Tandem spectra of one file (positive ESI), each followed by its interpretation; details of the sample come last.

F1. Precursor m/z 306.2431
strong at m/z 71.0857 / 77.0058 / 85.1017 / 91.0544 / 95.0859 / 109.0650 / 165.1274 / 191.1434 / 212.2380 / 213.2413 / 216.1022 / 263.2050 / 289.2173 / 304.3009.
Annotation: Ion formula probably C19H32NO2+. RT = 1230 s

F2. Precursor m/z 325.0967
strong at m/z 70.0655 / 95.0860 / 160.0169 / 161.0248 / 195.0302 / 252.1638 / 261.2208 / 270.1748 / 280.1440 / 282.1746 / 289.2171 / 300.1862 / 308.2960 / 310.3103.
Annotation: Fragments with one fitting formula: 95.0860 C7H11+, 70.0655 C4H8N+. Formula: undetermined. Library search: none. RT = 1238 s

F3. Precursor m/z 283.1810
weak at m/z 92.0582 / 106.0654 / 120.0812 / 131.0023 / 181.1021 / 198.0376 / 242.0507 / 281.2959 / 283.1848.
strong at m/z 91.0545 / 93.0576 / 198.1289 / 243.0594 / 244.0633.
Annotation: Ion formula probably C18H23N2O+. RT = 1255 s

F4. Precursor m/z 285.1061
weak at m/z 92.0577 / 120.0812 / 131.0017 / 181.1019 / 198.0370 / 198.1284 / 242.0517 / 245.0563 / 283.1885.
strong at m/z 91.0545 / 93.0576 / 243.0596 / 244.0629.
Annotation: Losses from the precursor: C3H6 to 243.0596. Ranked ion formulas (unconfirmed): C16H17N2OS+ (score 0.62, explains 71%). The first would be C16H16N2OS as [M+H]+. Under C16H17N2OS+: fragment formulas: 243.0596 C13H11N2OS+, 198.1284 C14H16N+, 91.0545 C7H7+. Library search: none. RT = 1257 s

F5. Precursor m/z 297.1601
weak at m/z 92.0496 [C6H6N+] / 93.0572 / 95.0860 / 133.0526 / 147.0554 [C8H7N2O+] / 180.0814 / 195.0922 [C13H11N2+] / 196.0997 / 226.1054 / 295.2640.
strong at m/z 197.1080 [C13H13N2+] / 198.1115 / 225.1029 [C14H13N2O+ loss of C4H8O] / 297.1606 [precursor].
Annotation: Ion C18H21N2O2+, likely [M+H]+ of C18H20N2O2; structure open. (p = 0.82). RT = 1263 s

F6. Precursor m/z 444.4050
weak at m/z 71.0855 / 85.1014 / 88.0759 [C4H10NO+] / 89.0598 / 340.3490 / 353.2009 / 371.2108 / 373.2261 / 426.3957 [C26H52NO3+ loss of H2O] / 427.3995.
strong at m/z 338.3428 [C22H44NO+] / 339.3459 / 444.4059 [precursor].
Annotation: Ion C26H54NO4+, likely [M+H]+ of C26H53NO4; structure open. (p = 0.85). RT = 1264 s.
Ranked candidates for C26H53NO4 [M+H]+: 15% CCCCCCCCC=CCCCCCCCCN(CCO)CCOCCOCCO (in silico) | 85% something else

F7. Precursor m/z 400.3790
weak at m/z 71.0857 / 85.1015 / 88.0760 [C4H10NO+] / 89.0600 / 102.0917 / 282.2801 [C18H36NO+] / 310.3111 [C20H40NO+ loss of C4H10O2] / 340.3494 / 382.3689 [C24H48NO2+ loss of H2O] / 383.3723.
strong at m/z 338.3427 [C22H44NO+ loss of C2H6O2] / 339.3461 / 400.3796 [precursor].
Annotation: [M+H]+ of C24H49NO3; probably CCCCCCCCC=CCCCCCCCCN(CCO)CCOCCO or a near isomer. (p = 0.70). RT = 1266 s.
Ranked candidates for C24H49NO3 [M+H]+: 70% CCCCCCCCC=CCCCCCCCCN(CCO)CCOCCO | 30% something else

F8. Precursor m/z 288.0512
weak at m/z 103.0546 [C8H7+] / 121.0111 [C7H5S+] / 135.0269 / 136.0220 [C7H6NS+] / 165.9785 [C7H4NS2+] / 167.9941 [C7H6NS2+] / 224.0517 / 238.0649 / 272.0378.
strong at m/z 223.0458 [C14H9NS+•] / 236.0535 [C15H10NS+ loss of H4OS] / 237.0593 / 270.0413 [C15H12NS2+ loss of H2O] / 271.0444.
Annotation: Tentatively 2-(1,3-benzothiazol-2-ylsulfanyl)-1-phenylethanol, OC(CSc1nc2ccccc2s1)c1ccccc1 (C15H13NOS2, [M+H]+). Likely class: Benzothiazoles. (p = 0.63). RT = 1288 s.
Ranked candidates for C15H13NOS2 [M+H]+: 63% 2-(1,3-benzothiazol-2-ylsulfanyl)-1-phenylethanol, OC(CSc1nc2ccccc2s1)c1ccccc1 | 37% something else

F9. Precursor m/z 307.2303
weak at m/z 57.0697 [C4H9+] / 62.9900 [CH3OS+] / 69.0700 [C5H9+] / 79.0014 / 83.0858 [C6H11+] / 218.1660 / 235.1732 [C12H27O2S+ loss of C4H8O] / 245.1943 [C14H29OS+ loss of C2H6O2] / 263.2048 [C14H31O2S+ loss of C2H4O].
strong at m/z 71.0856 [C5H11+] / 77.0057 [C2H5OS+] / 85.1014 [C6H13+] / 217.1627 [C12H25OS+ loss of C4H10O2] / 307.2310 [precursor].
Annotation: [M+H]+ of C16H34O3S; a weak lead is 2-(2-dodecylsulfinylethoxy)ethanol, CCCCCCCCCCCCS(=O)CCOCCO or something close to it. (p = 0.52). RT = 1304 s.
Ranked candidates for C16H34O3S [M+H]+: 46% 2-(2-dodecylsulfinylethoxy)ethanol, CCCCCCCCCCCCS(=O)CCOCCO | 54% something else

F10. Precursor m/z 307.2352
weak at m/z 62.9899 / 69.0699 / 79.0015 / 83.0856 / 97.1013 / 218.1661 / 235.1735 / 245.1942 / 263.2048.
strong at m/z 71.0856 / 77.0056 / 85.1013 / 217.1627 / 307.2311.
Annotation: Fragments with one fitting formula: 97.1013 C7H13+, 85.1013 C6H13+, 83.0856 C6H11+, 71.0856 C5H11+, 69.0699 C5H9+. Formula: undetermined. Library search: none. RT = 1308 s

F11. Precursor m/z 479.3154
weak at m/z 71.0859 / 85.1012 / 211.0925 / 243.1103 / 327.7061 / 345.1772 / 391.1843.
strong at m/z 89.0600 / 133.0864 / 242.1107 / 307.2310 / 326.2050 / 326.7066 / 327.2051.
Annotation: Fragments with one fitting formula: 89.0600 C4H9O2+, 85.1012 C6H13+. Formula: undetermined. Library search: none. RT = 1314 s

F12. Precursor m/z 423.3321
weak at m/z 57.0696 / 73.0647 / 83.0857 [C6H11+] / 87.0441 / 90.0633 / 99.1174 [C7H15+] / 177.1123 / 212.9924 / 226.2164 / 308.2958.
strong at m/z 71.0857 [C5H11+] / 85.1014 [C6H13+] / 89.0599 [C4H9O2+] / 133.0864 [C6H13O3+].
Annotation: [M+H]+ of C22H46O7; a weak lead is CCCCCCCCCCOCCOCCOCCOCCOCCOCCO or something close to it. Likely class: Organooxygen compounds. (p = 0.52). RT = 1334 s.
Ranked candidates for C22H46O7 [M+H]+: 35% CCCCCCCCCCOCCOCCOCCOCCOCCOCCO | 65% something else

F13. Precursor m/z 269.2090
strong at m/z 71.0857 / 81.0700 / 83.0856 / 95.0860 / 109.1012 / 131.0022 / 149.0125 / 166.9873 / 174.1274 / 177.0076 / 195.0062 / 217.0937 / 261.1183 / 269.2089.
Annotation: Fragments with one fitting formula: 71.0857 C5H11+. Formula: undetermined. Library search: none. RT = 1355 s

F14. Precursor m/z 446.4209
weak at m/z 117.0913 [C6H13O2+] / 342.3652 / 429.4149 / 444.3575.
strong at m/z 73.0651 [C4H9O+] / 340.3587 [C22H46NO+] / 341.3620 / 428.4113 [C26H54NO3+ loss of H2O] / 446.4219 [precursor].
Annotation: Ion formula probably C26H56NO4+. (p = 0.73). RT = 1366 s

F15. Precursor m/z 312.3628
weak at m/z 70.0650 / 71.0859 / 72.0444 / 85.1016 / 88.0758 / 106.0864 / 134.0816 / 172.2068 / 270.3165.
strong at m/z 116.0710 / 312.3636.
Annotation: Fragments with one fitting formula: 172.2068 C11H26N+, 106.0864 C4H12NO2+, 88.0758 C4H10NO+. Formula: undetermined. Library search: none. RT = 1396 s

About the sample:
MS platform: maXis
Preparation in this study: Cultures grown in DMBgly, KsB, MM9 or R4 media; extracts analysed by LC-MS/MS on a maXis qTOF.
Sample metadata: run type: medium control; medium: R4
Project: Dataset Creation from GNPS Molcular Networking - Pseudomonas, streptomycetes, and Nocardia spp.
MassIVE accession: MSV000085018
